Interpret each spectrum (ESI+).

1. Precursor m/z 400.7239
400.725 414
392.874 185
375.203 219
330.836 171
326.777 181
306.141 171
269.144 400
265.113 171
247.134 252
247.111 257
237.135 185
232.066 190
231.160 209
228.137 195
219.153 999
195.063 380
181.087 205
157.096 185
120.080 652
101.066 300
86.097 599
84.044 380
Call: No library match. No formula scored well. By mass alone: 120.080 C8H10N+, 84.044 C4H6NO+. Possible markers: 120.080 (phenylalanine immonium), 84.044 (glutamate or glutamine fragment). RT 137 s.

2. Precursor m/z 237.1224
219.111 106 C12H15N2O2+ (H2O lost)
211.940 86
211.015 96
195.112 490 C10H15N2O2+ (C2H2O lost)
177.101 55 C10H13N2O+ (C2H4O2 lost)
164.081 81
150.082 141
149.056 96
139.148 126
130.050 81 C5H8NO3+
113.134 136
112.043 156
108.080 550 C7H10N+
102.054 399 C4H8NO2+
93.059 91
92.056 71
91.054 999 C7H7+
Call: [M+H]+ of C12H16N2O3; best candidate, uncertain: O-Desmethyl-lacosamide, CC(=O)NC(CO)C(=O)NCc1ccccc1. Class: Carboxylic acids and derivatives. Estimated probability 0.64. RT 110 s.
Candidates for C12H16N2O3 [M+H]+, with the chance of each: 0.64 O-Desmethyl-lacosamide, CC(=O)NC(CO)C(=O)NCc1ccccc1; 0.36 other

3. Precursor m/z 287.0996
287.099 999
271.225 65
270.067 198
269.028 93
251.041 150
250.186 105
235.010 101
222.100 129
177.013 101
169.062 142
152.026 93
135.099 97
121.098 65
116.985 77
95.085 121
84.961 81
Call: Composition C13H16N2NaO4+; not identified further. A better scan would help confirm this. RT 102 s.

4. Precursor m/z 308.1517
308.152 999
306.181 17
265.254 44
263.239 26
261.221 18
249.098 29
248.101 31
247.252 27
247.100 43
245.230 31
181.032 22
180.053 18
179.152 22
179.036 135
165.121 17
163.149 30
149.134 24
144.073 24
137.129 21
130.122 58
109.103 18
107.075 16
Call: [M+H]+ of C16H22ClN3O; best candidate, uncertain: Cletoquine, CC(CCCNCCO)Nc1ccnc2cc(Cl)ccc12. RT 85 s.

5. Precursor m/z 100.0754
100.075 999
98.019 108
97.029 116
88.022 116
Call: Composition C5H10NO+; not identified further. A better scan would help confirm this. RT 92 s.

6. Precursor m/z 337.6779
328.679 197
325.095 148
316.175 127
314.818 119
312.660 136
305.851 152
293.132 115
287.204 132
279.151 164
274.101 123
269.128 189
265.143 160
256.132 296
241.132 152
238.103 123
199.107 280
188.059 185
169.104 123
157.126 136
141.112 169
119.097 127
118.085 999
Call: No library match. No formula scored well. By mass alone: 118.085 C5H12NO2+. RT 55 s.

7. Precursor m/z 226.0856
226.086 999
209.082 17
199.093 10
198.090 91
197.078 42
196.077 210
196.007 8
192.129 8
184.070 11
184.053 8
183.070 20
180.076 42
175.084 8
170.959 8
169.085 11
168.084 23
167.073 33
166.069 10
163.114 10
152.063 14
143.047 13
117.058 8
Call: Composition C14H12NO2+; not identified further. A better scan would help confirm this. RT 131 s.

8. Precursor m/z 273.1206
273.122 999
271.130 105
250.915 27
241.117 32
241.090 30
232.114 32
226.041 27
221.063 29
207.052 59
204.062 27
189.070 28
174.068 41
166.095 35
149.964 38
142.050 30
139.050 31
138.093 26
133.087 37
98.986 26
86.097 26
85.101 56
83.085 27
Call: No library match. No formula scored well. By mass alone: 142.050 C6H8NO3+, 139.050 C6H7N2O2+, 86.097 C5H12N+, 85.101 C6H13+, 83.085 C6H11+. Possible markers: 86.097 (leucine or isoleucine immonium). RT 151 s.

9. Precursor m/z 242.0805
242.079 999 precursor
227.138 64
225.081 146
220.144 80
214.086 86 C13H12NO2+ (CO lost)
213.075 248
212.176 102
212.071 821 C13H10NO2+ (CH2O lost)
202.862 80
196.076 169 C13H10NO+ (CH2O2 lost)
196.054 67
186.088 60
185.035 64
184.065 118
170.066 143
168.079 137
167.073 140 C12H9N+•
148.983 105
141.955 83
140.047 64
133.099 60
102.964 124
Call: Likely formula C14H11NO3 ([M+H]+, ion C14H12NO3+). Estimated probability 0.79. RT 133 s.

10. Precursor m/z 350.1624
350.162 999 precursor
333.115 97
306.175 93
292.156 158 C16H23ClN3+ (C2H2O2 lost)
263.155 133
249.095 115
247.098 255 C14H16ClN2+
240.094 119
191.038 237
190.122 101 C12H16NO+
179.036 471 C9H8ClN2+
173.052 93
172.131 101 C9H18NO2+
155.093 126
144.068 201
138.008 119
120.084 198
116.071 216
97.063 97
95.049 119 C6H7O+
86.095 140 C5H12N+
81.069 119 C6H9+
Call: Ion formula probably C18H25ClN3O2+. Estimated probability 0.54. RT 141 s.
Candidates for C18H24ClN3O2 [M+H]+, with the chance of each: 0.11 CCN(CCCC(C)Nc1ccnc2cccc(Cl)c12)CC(=O)O (in silico); 0.89 other

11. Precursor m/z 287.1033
269.086 147
261.053 86
252.060 111
227.089 156
226.087 203 C14H12NO2+ (CH3NO2 lost)
225.075 86
223.084 78
198.090 109 C13H12NO+ (C2H3NO3 lost)
197.078 150
196.075 999 C13H10NO+ (C2H5NO3 lost)
195.066 122 C10H11O4+ (C5H4N2 lost)
192.072 92
180.089 81
178.057 86
168.081 100 C12H10N+
167.074 287
166.058 128
165.069 159 C13H9+
148.075 81 C9H10NO+
127.073 103
104.050 78
83.067 103
Call: Likely formula C15H14N2O4 ([M+H]+, ion C15H15N2O4+). Estimated probability 0.80. RT 146 s.

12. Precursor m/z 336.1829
336.183 999 precursor
334.210 16
331.225 12
311.247 16
303.272 12
250.964 14
250.103 40
249.099 76
248.100 35
247.099 294 C14H16ClN2+ (C4H11NO lost)
205.194 14 C15H25+
205.066 27
193.030 13
192.048 12
191.033 41
183.148 13 C10H19N2O+
181.034 36
179.036 39 C9H8ClN2+
158.153 87 C9H20NO+
156.065 13
149.060 13
102.090 30
Call: [M+H]+ of C18H26ClN3O; best candidate, uncertain: Hydroxychloroquine, CCN(CCO)CCCC(C)Nc1ccnc2cc(Cl)ccc12. Class: Quinolines and derivatives. A better scan would help confirm this. Estimated probability 0.52. RT 126 s.
Candidates for C18H26ClN3O [M+H]+, with the chance of each: 0.52 Hydroxychloroquine, CCN(CCO)CCCC(C)Nc1ccnc2cc(Cl)ccc12; 0.48 other

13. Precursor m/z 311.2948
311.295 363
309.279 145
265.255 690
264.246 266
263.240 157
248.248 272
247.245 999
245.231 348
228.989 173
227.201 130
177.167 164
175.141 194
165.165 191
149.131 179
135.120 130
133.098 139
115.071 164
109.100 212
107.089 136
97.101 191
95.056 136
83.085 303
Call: Composition C20H39O2+; not identified further. Much of the strong signal is not assigned to this ion. RT 77 s.

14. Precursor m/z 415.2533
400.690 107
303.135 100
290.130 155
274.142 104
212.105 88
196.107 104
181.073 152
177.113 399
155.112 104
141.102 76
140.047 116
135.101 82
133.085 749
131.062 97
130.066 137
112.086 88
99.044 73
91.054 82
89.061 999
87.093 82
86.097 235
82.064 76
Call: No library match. No formula scored well. By mass alone: 135.101 C6H15O3+, 99.044 C5H7O2+, 91.054 C7H7+. RT 148 s.

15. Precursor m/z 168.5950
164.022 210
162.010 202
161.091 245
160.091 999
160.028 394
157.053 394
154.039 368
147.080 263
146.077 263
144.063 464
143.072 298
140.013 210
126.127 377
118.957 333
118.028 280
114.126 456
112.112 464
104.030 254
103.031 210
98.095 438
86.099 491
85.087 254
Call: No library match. No formula scored well. RT 125 s.

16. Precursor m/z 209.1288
209.128 999 precursor
194.107 75
183.110 75
180.998 103
177.102 186 C10H13N2O+ (CH4O lost)
175.123 147
168.034 95
168.017 87
164.107 365 C10H14NO+ (CH3NO lost)
164.078 115
148.078 107
142.996 87
135.042 75
134.988 59
126.068 83
108.078 226
92.060 103
91.054 912 C7H7+
84.960 67
81.011 99
77.056 99
Call: Ion formula probably C11H17N2O2+. A better scan would help confirm this. Estimated probability 0.61. RT 78 s.

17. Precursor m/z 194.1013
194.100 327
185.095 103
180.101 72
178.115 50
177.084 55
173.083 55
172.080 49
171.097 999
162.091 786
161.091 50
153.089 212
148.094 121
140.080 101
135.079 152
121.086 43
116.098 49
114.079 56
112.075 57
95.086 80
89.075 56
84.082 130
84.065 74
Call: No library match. No formula scored well. Losses from the precursor: CH2O2 to 148.094. By mass alone: 95.086 C7H11+. RT 49 s.

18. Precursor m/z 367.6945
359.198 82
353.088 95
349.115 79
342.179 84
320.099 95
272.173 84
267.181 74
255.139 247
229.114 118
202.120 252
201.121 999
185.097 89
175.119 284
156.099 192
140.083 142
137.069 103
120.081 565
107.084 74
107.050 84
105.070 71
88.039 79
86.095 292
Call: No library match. No formula scored well. By mass alone: 120.081 C8H10N+, 107.084 C8H11+, 107.050 C7H7O+, 105.070 C8H9+, 88.039 C3H6NO2+. Possible markers: 120.081 (phenylalanine immonium). RT 147 s.

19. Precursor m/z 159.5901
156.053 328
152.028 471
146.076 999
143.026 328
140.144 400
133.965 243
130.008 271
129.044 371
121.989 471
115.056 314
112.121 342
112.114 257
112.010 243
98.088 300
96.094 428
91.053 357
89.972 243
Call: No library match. No formula scored well. RT 112 s.

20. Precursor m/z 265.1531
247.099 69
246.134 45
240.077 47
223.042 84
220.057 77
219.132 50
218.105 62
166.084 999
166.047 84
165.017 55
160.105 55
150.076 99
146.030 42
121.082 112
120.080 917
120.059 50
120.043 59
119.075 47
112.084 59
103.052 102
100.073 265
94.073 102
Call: Ion formula probably C14H21N2O3+. A better scan would help confirm this. Much of the strong signal is not assigned to this ion. RT 32 s.

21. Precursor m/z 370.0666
370.067 999 precursor
351.031 120
322.060 120
320.114 88
264.151 112
247.037 88 C14H9F2S+
225.123 94
202.053 150
201.044 323
182.077 88 C10H10F2N+
181.037 294
172.020 88
170.054 91
170.029 502 C7H4F2N2O+•
140.017 147
139.059 167
138.052 494
126.053 282
123.043 103
110.059 411 C6H8NO+
108.043 217
100.072 103
Call: Ion formula probably C15H14F2N3O4S+. Estimated probability 0.65. RT 152 s.

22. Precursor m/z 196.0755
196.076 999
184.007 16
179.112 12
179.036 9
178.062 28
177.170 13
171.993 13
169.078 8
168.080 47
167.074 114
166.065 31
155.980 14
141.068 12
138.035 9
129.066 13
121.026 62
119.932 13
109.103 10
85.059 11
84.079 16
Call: Likely formula C13H9NO ([M+H]+, ion C13H10NO+). RT 141 s.

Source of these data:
MS platform: maXis
Run type: blank
Method: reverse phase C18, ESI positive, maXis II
Project: twin study
